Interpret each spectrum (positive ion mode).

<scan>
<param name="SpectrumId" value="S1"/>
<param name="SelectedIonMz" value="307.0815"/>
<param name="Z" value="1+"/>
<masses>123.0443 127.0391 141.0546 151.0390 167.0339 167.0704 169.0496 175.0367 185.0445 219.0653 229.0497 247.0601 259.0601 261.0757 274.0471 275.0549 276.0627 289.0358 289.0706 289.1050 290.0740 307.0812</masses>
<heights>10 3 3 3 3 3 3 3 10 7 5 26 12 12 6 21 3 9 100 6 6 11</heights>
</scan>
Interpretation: C15H15O7+; most likely C15H14O7 as [M+H]+. No structure assigned. Observed at 32.5 min.

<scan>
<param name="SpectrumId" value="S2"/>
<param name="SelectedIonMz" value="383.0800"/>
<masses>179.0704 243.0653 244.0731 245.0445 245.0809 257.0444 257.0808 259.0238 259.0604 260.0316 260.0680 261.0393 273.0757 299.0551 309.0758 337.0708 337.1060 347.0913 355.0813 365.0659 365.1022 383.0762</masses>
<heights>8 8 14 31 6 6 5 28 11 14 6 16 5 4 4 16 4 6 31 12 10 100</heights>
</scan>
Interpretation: No confident formula. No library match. Observed at 32.5 min.

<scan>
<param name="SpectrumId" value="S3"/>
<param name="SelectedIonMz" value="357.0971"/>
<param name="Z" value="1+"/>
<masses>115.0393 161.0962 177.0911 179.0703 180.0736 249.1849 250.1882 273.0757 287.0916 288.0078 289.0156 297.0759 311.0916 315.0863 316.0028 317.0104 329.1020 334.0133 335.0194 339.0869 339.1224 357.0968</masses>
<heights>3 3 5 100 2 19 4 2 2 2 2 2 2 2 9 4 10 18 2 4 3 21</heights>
<label>"" "" "C11H13O2+" "C10H11O3+" "" "" "" "" "" "" "" "" "" "" "" "" "C18H17O6+ (loss of CO)" "" "" "" "" "C19H17O7+ precursor"</label>
</scan>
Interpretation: C19H17O7+; most likely C19H16O7 as [M+H]+. No structure assigned. Observed at 32.6 min.

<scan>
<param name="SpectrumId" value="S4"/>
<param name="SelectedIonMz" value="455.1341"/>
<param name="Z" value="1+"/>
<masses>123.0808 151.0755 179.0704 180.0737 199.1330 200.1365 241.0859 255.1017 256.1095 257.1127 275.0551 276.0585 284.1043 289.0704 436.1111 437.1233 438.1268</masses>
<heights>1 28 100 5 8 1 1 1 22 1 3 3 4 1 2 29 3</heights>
<label>"" "C9H11O2+" "C10H11O3+" "" "" "" "" "" "C16H16O3+•" "" "" "" "" "" "" "C24H21O8+ (loss of H2O)" ""</label>
</scan>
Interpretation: Ion formula probably C24H23O9+. This scan alone may not settle the call. Observed at 32.7 min.

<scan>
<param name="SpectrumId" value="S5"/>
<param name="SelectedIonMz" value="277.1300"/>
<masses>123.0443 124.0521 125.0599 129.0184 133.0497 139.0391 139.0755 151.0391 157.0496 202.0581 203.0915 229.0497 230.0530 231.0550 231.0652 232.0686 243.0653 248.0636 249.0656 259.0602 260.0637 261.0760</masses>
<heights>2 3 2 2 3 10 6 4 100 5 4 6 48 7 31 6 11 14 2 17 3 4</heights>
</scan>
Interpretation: Tentatively Triethyl citrate, CCOC(=O)CC(O)(CC(=O)OCC)C(=O)OCC or a related isomer (C12H20O7, [M+H]+). Observed at 32.7 min.

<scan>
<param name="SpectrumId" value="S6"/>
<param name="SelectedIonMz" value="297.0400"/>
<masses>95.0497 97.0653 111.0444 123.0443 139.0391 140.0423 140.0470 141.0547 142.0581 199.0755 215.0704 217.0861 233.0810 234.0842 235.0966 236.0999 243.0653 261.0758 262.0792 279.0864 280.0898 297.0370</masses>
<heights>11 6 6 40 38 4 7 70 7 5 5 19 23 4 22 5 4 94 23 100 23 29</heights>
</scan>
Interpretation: Fragments with one fitting formula: 141.0547 C7H9O3+, 139.0391 C7H7O3+, 111.0444 C6H7O2+, 95.0497 C6H7O+. No confident formula. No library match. Observed at 32.7 min.

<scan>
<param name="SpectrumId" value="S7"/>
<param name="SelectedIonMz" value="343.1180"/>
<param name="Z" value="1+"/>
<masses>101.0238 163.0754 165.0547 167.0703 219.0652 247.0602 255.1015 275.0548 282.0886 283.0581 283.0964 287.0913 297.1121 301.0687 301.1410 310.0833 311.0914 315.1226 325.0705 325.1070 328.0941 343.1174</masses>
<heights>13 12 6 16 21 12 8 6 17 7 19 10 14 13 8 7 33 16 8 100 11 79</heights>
<label>"C4H5O3+" "C10H11O2+" "C9H9O3+" "C9H11O3+" "C12H11O4+" "C13H11O5+ (loss of C6H8O)" "C16H15O3+ (loss of C3H4O3)" "" "C17H14O4+•" "" "C17H15O4+ (loss of C2H4O2)" "" "C18H17O4+ (loss of CH2O2)" "" "" "" "C18H15O5+ (loss of CH4O)" "" "" "C19H17O5+ (loss of H2O)" "C18H16O6+•" "C19H19O6+ precursor"</label>
</scan>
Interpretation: Tentatively 12a-HYDROXY-5-DEOXYDEHYDROMUNDUSERONE, COc1ccc2c(c1)OC1(O)COc3cc(OC)c(OC)cc3C1=C2 or a related isomer (C19H18O6, [M+H]+). Observed at 32.7 min.
Chance of each structure for C19H18O6 [M+H]+: 12a-HYDROXY-5-DEOXYDEHYDROMUNDUSERONE, COc1ccc2c(c1)OC1(O)COc3cc(OC)c(OC)cc3C1=C2 (0.15) | other (0.85)

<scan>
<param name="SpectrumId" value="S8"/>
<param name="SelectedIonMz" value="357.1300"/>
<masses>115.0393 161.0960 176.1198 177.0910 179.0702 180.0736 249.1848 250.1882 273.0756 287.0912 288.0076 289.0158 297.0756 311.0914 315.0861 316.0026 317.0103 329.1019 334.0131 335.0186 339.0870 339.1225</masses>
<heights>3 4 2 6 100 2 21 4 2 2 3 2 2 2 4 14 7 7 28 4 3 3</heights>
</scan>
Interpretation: Possibly a dimer of the ion at 179.0702. Ranked ion formulas (unconfirmed): C13H26O9P+, score 0.24. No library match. Observed at 32.8 min.

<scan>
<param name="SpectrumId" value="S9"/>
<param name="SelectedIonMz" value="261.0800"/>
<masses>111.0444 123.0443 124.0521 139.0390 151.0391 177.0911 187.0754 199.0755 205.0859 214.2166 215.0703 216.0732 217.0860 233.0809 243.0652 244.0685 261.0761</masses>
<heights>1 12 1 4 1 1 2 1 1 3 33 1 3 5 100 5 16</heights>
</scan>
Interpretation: Likely calcium adduct ion: CaC13H17O3+. Observed at 32.8 min.

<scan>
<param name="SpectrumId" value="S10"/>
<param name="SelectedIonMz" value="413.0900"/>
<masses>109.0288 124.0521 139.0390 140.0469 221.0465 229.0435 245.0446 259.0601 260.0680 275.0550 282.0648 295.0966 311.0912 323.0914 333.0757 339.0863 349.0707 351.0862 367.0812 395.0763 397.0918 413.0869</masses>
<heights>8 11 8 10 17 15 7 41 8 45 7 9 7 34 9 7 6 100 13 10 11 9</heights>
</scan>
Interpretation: Fragments with one fitting formula: 139.0390 C7H7O3+, 109.0288 C6H5O2+. No confident formula. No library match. Observed at 32.8 min.

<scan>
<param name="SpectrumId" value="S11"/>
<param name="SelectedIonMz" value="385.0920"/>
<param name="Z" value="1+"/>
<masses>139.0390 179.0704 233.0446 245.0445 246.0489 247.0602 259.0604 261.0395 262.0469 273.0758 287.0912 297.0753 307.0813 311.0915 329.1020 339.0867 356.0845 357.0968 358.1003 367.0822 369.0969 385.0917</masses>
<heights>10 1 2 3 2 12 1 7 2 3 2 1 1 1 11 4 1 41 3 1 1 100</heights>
<label>"C7H7O3+" "" "C12H9O5+" "C13H9O5+" "" "C13H11O5+" "" "C13H9O6+" "" "C15H13O5+" "" "" "" "" "C18H17O6+ (loss of C2O2)" "C19H15O6+ (loss of CH2O2)" "" "C19H17O7+ (loss of CO)" "" "" "" "C20H17O8+ precursor"</label>
</scan>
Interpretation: C20H17O8+; most likely C20H16O8 as [M+H]+. No structure assigned. Observed at 32.8 min.

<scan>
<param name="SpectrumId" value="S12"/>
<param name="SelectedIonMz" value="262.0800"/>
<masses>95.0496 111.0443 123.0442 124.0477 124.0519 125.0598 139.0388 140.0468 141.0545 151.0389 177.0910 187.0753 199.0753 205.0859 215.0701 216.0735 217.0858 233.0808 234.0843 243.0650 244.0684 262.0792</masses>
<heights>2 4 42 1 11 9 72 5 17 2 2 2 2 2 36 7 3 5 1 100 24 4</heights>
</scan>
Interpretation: Fragments with one fitting formula: 125.0598 C7H9O2+, 123.0442 C7H7O2+. No confident formula. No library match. Observed at 32.8 min.

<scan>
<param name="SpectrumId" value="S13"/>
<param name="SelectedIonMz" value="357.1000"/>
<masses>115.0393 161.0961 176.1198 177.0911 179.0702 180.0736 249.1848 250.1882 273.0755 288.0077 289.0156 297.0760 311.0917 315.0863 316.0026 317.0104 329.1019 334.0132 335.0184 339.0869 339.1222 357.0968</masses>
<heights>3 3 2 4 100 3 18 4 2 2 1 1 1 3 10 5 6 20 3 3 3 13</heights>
<label>"" "" "" "C11H13O2+" "C10H11O3+" "" "" "" "" "" "" "" "" "" "" "" "" "" "" "" "" ""</label>
</scan>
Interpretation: Ion formula probably C19H18ClN2O3+. Observed at 32.9 min.

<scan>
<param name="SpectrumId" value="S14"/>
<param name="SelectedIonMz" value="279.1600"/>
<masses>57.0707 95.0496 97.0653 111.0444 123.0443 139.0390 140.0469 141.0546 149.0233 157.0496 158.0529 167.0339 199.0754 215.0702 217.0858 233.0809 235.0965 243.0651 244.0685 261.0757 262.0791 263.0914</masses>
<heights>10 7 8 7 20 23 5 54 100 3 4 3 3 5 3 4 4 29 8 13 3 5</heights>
<label>"C4H9+" "C6H7O+" "C6H9O+" "C6H7O2+" "C7H7O2+" "C7H7O3+" "" "C7H9O3+" "C8H5O3+" "" "" "" "" "" "" "" "" "" "" "" "" ""</label>
</scan>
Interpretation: C16H23O4+; most likely C16H22O4 as [M+H]+. No structure assigned. Observed at 32.9 min.
Chance of each structure for C16H22O4 [M+H]+: Dibutyl terephthalate, CCCCOC(=O)c1ccc(C(=O)OCCCC)cc1 (0.10) | dibutyl benzene-1,3-dicarboxylate, CCCCOC(=O)c1cccc(C(=O)OCCCC)c1 (0.04) | other (0.86)

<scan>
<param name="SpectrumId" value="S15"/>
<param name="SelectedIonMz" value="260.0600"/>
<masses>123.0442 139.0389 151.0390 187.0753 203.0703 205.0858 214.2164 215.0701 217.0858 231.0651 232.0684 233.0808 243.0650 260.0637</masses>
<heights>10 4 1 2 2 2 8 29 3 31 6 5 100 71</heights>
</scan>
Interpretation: Reads as metal adduct ion. Observed at 32.9 min.

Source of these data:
Organism: Aspergillus nidulans
MS platform: Q Exactive
Preparation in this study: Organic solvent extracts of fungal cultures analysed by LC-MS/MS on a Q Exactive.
Study design: Aspergillus nidulans wild type is compared with a strain in which the histone deacetylase RpdA is knocked down, to see how HDAC loss changes the secondary metabolome. Three biological replicates of each strain were extracted with organic solvent.
Extract: organic solvent extract
Strain: FGSC A4
Genotype: rpdA knockdown
Title: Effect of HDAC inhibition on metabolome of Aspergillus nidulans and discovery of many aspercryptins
